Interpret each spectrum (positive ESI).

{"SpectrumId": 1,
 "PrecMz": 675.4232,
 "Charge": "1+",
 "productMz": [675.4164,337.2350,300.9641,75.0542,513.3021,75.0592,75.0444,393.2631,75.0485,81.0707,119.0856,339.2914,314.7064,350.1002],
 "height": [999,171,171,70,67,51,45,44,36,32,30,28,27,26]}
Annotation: Small ions: 119.0856 C9H11+, 81.0707 C6H9+, 75.0444 C3H7O2+. The spectrum may be mixed. It comes off at 8.4 min. CE 40.

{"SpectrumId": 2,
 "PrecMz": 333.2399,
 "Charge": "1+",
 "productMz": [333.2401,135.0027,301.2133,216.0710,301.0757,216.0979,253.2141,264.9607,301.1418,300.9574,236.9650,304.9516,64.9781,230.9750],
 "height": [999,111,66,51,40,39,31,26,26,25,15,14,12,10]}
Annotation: Ion formula C19H34NaO3+; adduct and structure open. Another ion of the same compound would help confirm this. It comes off at 8.4 min. CE 40.

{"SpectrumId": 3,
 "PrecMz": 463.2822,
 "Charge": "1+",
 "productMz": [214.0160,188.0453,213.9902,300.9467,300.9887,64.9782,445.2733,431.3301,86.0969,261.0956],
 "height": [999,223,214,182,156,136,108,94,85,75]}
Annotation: Small ions: 86.0969 C5H12N+. The spectrum may be mixed. It comes off at 8.4 min. CE 40.

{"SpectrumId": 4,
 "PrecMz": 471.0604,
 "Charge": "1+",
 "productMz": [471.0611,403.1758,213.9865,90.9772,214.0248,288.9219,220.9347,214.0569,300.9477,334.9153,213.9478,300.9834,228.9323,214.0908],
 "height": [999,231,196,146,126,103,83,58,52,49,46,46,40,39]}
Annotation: No annotation. The spectrum may be mixed. It comes off at 8.4 min. CE 40.

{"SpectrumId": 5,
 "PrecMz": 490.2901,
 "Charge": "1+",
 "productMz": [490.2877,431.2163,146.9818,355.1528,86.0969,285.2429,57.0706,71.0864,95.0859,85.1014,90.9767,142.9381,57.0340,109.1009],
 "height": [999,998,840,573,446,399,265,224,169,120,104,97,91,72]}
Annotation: Neutral losses: C3H9N to 431.2163. Candidate ion formulas, none certain: C22H46NNaO7P+ 0.58. The first would be C22H46NO7P as [M+Na]+. If C22H46NNaO7P+: fragment formulas: 431.2163 C19H37NaO7P+, 285.2429 C17H33O3+, 146.9818 C2H5NaO4P+, 109.1009 C8H13+, 95.0859 C7H11+, 86.0969 C5H12N+, 85.1014 C6H13+, 71.0864 C5H11+, 57.0706 C4H9+, 57.0340 C3H5O+. It comes off at 8.4 min. CE 40.

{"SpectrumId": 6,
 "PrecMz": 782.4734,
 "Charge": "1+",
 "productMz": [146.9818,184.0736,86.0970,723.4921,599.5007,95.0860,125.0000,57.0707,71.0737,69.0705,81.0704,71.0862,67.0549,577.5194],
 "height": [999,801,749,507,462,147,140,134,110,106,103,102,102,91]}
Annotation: Small ions: 95.0860 C7H11+, 86.0970 C5H12N+, 81.0704 C6H9+, 71.0862 C5H11+, 69.0705 C5H9+, 67.0549 C5H7+, 57.0707 C4H9+. The spectrum may be mixed. It comes off at 8.4 min. CE 40.

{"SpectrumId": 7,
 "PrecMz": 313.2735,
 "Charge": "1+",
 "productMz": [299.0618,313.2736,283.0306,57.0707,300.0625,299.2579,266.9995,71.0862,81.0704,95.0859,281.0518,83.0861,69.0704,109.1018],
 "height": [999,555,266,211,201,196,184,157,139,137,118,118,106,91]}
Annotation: Small ions: 109.1018 C8H13+, 95.0859 C7H11+, 83.0861 C6H11+, 81.0704 C6H9+, 71.0862 C5H11+, 69.0704 C5H9+, 57.0707 C4H9+. It comes off at 8.4 min. CE 40.

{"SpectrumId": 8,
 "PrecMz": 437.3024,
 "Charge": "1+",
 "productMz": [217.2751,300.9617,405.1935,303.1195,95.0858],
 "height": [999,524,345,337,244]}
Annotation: Ion formula C27H42NaO3+; adduct and structure open. Another ion of the same compound would help confirm this. The spectrum may be mixed. It comes off at 8.4 min. CE 40.

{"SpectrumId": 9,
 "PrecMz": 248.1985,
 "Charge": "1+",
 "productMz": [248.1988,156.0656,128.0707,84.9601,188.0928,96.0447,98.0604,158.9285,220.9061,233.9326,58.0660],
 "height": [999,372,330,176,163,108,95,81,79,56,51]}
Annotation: Ion formula C14H27NNaO+; adduct and structure open. Another ion of the same compound would help confirm this. It comes off at 8.4 min. CE 40.

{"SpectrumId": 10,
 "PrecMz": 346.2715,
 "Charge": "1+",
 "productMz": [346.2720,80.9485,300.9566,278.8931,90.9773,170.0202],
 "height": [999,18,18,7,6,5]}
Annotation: Ion formula C20H37NNaO2+; adduct and structure open. Another ion of the same compound would help confirm this. It comes off at 8.4 min. CE 40.

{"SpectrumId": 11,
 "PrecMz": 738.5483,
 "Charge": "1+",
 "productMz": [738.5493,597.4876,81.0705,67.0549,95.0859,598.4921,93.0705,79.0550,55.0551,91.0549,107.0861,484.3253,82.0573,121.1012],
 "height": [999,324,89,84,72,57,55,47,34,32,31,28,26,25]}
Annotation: Small ions: 121.1012 C9H13+, 107.0861 C8H11+, 95.0859 C7H11+, 93.0705 C7H9+, 91.0549 C7H7+, 81.0705 C6H9+, 79.0550 C6H7+, 67.0549 C5H7+, 55.0551 C4H7+. Candidate ion formulas, none certain: C40H77NNaO9+ 0.29. The spectrum may be mixed. It comes off at 8.4 min. CE 40.

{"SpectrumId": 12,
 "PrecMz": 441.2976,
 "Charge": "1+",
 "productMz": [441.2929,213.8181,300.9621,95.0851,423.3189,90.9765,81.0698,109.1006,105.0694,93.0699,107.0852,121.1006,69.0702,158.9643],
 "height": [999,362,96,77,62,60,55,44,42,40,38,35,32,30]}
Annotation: Small ions: 107.0852 C8H11+, 105.0694 C8H9+, 95.0851 C7H11+, 93.0699 C7H9+, 81.0698 C6H9+, 69.0702 C5H9+. It comes off at 8.4 min. CE 40.

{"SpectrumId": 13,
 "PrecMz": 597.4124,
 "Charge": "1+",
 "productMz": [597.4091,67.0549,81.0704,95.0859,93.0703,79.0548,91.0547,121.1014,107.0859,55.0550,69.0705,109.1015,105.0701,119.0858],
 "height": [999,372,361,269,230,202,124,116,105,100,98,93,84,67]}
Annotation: Small ions: 121.1014 C9H13+, 119.0858 C9H11+, 109.1015 C8H13+, 107.0859 C8H11+, 105.0701 C8H9+, 95.0859 C7H11+, 93.0703 C7H9+, 91.0547 C7H7+, 81.0704 C6H9+, 79.0548 C6H7+, 69.0705 C5H9+, 67.0549 C5H7+, 55.0550 C4H7+. Candidate ion formulas, none certain: C30H62O9P+ 0.47; C37H57O6+ 0.19; C32H57N2O8+ 0.11. It comes off at 8.4 min. CE 40.

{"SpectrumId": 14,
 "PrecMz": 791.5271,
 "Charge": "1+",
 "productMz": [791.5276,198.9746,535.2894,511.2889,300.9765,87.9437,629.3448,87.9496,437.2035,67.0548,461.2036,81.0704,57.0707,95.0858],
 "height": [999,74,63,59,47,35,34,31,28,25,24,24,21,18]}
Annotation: Small ions: 95.0858 C7H11+, 81.0704 C6H9+, 67.0548 C5H7+, 57.0707 C4H9+. It comes off at 8.4 min. CE 40.

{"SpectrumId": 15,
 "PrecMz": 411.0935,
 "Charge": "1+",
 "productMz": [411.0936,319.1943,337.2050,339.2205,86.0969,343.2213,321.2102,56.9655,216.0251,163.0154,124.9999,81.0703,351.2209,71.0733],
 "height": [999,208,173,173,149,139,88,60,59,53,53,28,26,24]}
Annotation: Small ions: 86.0969 C5H12N+, 81.0703 C6H9+. The spectrum may be mixed. It comes off at 8.4 min. CE 40.

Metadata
Organism or sample type: Triticum aestivum
Instrument: Thermo Q Exactive HF-X Orbitrap
Strain: Zhengmai 7698
Extract: 80% methanol
Material: grain
Method: positive polarity, C18
This injection: sample source: wheat grains; chromatography: Reversed phase; Thermo Hypersil GOLD C18 (100 x 2.1mm, 1.9um)
Dataset: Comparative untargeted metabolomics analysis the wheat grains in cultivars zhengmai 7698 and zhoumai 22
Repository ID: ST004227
